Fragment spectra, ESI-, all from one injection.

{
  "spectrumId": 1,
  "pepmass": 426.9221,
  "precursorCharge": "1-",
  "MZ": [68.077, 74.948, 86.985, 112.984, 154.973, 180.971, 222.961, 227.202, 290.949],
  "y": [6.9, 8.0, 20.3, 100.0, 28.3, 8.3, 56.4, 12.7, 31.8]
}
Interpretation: Likely inorganic or metal-containing ion. (p = 0.80). tR 672 s. Energy setting: 40.

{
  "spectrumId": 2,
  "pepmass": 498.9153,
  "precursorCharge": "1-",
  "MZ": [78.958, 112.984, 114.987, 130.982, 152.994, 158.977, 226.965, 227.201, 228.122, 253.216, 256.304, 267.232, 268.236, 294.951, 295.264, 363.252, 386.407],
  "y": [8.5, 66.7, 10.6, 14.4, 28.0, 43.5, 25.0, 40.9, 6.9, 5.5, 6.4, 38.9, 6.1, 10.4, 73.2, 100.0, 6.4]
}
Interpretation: Likely inorganic or metal-containing ion. A better scan would help confirm this. (p = 0.78) The spectrum may be mixed. tR 673 s. Energy setting: 40.

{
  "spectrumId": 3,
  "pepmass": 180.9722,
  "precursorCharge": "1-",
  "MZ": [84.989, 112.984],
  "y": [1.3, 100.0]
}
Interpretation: Likely salt cluster ion: C3H3O6Na2-. (p = 0.97). tR 673 s. Energy setting: 40.

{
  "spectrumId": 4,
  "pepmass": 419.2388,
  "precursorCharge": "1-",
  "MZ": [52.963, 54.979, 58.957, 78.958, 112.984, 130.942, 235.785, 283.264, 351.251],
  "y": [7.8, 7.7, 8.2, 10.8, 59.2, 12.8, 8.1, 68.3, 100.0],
  "ann": ["", "", "", "", "C2H2NaO4-", "", "", "C18H35O2-", ""]
}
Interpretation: Ion formula probably C22H36NaO6-. Another ion of the same compound would help confirm this. (p = 0.65). tR 674 s. Energy setting: 40.

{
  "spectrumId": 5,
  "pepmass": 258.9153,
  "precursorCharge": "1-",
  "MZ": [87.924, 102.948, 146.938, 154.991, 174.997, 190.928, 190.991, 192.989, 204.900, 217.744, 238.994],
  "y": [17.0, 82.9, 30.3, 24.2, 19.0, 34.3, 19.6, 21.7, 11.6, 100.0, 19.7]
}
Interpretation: Likely inorganic or metal-containing ion. (p = 0.65). tR 674 s. Energy setting: 40.

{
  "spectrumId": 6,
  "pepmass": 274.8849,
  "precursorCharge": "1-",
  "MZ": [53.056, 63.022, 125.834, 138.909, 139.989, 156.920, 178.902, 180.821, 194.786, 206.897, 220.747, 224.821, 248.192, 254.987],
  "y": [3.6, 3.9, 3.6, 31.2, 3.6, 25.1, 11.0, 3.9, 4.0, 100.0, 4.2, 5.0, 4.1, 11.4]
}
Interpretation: Likely inorganic or metal-containing ion. (p = 0.80). tR 674 s. Energy setting: 40.

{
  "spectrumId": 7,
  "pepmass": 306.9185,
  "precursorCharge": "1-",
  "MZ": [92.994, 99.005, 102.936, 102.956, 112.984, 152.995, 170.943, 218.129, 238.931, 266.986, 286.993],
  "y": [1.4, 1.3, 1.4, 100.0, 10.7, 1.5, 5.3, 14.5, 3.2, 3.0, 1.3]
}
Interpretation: Likely inorganic or metal-containing ion. (p = 0.80). tR 674 s. Energy setting: 40.

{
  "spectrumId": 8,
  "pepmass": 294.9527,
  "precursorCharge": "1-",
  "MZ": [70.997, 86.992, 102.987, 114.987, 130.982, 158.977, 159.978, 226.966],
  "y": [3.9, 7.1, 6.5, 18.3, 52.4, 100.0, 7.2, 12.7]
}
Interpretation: Likely inorganic or metal-containing ion. (p = 0.80) The spectrum may be mixed. tR 674 s. Energy setting: 40.

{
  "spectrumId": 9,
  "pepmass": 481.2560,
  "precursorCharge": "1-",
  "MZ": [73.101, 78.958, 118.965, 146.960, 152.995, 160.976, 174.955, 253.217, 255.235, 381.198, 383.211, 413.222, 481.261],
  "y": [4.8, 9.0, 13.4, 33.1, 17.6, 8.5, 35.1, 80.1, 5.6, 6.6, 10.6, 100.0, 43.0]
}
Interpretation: Ion formula C22H42O9P-; adduct and structure open. The spectrum may be mixed. tR 675 s. Energy setting: 40.

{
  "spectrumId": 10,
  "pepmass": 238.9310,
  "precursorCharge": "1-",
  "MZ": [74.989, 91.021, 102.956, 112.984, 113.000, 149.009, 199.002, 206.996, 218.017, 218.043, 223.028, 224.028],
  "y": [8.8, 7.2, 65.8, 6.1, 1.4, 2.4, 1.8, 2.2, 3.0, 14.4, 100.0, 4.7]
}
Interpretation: Likely salt cluster ion: C3H3O6ClNa3-. A better scan would help confirm this. (p = 0.92). tR 677 s. Energy setting: 40.

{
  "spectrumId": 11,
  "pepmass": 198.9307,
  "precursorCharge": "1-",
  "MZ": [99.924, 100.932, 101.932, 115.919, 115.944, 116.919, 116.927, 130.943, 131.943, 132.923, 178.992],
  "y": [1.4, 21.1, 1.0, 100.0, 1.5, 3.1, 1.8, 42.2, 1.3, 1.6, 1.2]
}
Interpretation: Likely inorganic or metal-containing ion. (p = 0.80). tR 677 s. Energy setting: 40.

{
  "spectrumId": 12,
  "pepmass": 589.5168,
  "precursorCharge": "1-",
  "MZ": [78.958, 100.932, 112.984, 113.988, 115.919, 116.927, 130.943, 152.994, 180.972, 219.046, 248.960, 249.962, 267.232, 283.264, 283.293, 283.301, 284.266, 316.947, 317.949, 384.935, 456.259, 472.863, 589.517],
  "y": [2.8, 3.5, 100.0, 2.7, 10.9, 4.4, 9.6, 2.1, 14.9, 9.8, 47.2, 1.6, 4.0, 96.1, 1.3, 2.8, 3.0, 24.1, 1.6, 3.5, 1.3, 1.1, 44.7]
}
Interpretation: Likely inorganic or metal-containing ion. (p = 0.80) The spectrum may be mixed. tR 677 s. Energy setting: 40.

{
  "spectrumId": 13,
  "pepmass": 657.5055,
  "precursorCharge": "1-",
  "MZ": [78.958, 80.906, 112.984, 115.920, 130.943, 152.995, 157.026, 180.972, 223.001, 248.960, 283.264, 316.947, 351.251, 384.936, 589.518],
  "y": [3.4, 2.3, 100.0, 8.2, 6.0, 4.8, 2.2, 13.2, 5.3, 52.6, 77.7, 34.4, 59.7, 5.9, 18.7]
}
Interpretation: Likely inorganic or metal-containing ion. (p = 0.80) The spectrum may be mixed. tR 678 s. Energy setting: 40.

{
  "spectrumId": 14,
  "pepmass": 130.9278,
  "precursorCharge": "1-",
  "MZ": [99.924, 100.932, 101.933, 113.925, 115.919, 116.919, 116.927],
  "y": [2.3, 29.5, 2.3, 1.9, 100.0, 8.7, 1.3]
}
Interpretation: Likely inorganic or metal-containing ion. (p = 0.80) The spectrum may be mixed. tR 678 s. Energy setting: 40.

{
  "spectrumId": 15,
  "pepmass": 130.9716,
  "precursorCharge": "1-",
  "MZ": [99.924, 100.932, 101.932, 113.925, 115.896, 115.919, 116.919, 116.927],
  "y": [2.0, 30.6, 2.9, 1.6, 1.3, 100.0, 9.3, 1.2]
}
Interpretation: Likely inorganic or metal-containing ion. (p = 0.80) The spectrum may be mixed. tR 680 s. Energy setting: 40.

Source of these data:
Species: Edwardsiella tarda
Instrument: Agilent 6470A
Preparation in this study: Cells grown in M9 with or without Arg for 5 h, quenched in cold methanol, extracted with methanol, dried, redissolved in 80% methanol; Vanquish UHPLC with C18 column, Orbitrap MS, Compound Discoverer.
Sample metadata: material: Bacterial cells; treatment: control (no arginine); medium: M9 minimal medium; time: 5 h; strain: ATCC 15947
Dataset: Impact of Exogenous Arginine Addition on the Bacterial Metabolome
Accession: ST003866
